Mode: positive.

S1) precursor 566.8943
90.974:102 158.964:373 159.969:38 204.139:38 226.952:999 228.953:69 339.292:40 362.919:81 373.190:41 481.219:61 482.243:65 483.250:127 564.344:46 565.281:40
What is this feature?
Likely inorganic or metal-containing ion. Retention 3043 s.

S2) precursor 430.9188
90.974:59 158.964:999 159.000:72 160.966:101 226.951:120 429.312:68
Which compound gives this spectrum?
Likely salt cluster ion: C6O6F9Na4+. Retention 2951 s.

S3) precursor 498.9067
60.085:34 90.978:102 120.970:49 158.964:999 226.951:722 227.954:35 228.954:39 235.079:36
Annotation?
Likely inorganic or metal-containing ion. Retention 3005 s.

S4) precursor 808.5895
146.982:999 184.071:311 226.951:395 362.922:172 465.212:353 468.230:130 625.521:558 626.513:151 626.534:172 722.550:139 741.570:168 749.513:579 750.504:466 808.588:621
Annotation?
Ion formula probably C46H83NO8P+. Likely class: Glycerophospholipids. Retention 2978 s.
Fragment ions: 750.504 C42H73NO8P+; 749.513 C43H74O8P+; 184.071 C5H15NO4P+

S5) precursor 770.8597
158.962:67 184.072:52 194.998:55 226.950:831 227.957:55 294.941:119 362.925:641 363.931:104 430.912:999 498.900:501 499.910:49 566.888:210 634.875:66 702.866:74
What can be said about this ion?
Likely salt cluster ion: C11H7O18F6Na10+. Retention 3013 s.

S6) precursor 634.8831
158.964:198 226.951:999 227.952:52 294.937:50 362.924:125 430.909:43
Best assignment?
Likely inorganic or metal-containing ion. Retention 3012 s.

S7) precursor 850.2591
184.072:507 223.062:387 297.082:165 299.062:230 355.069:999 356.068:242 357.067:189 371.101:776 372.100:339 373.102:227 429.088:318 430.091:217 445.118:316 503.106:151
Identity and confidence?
Likely siloxane background ion. A better scan would help confirm this. Retention 3058 s.

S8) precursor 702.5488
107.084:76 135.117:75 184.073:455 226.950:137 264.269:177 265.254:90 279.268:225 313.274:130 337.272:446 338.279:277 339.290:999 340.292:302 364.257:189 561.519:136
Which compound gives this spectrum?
Ion formula probably C39H77NO7P+. Likely class: Glycerophospholipids. Retention 3069 s.
Fragment ions: 561.519 C37H69O3+; 364.257 C18H39NO4P+; 339.290 C21H39O3+; 338.279 C17H41NO3P+; 337.272 C21H37O3+; 313.274 C19H37O3+; 279.268 C19H35O+; 265.254 C18H33O+; 264.269 C18H34N+; 184.073 C5H15NO4P+; 135.117 C10H15+; 107.084 C8H11+

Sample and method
Organism: Homo sapiens
Instrument: maXis
Run details: method: maXis instrument, HPLC; clinical group: cystic fibrosis; material: sputum
Title: CF sputum HPLC CF v non-CF maxis
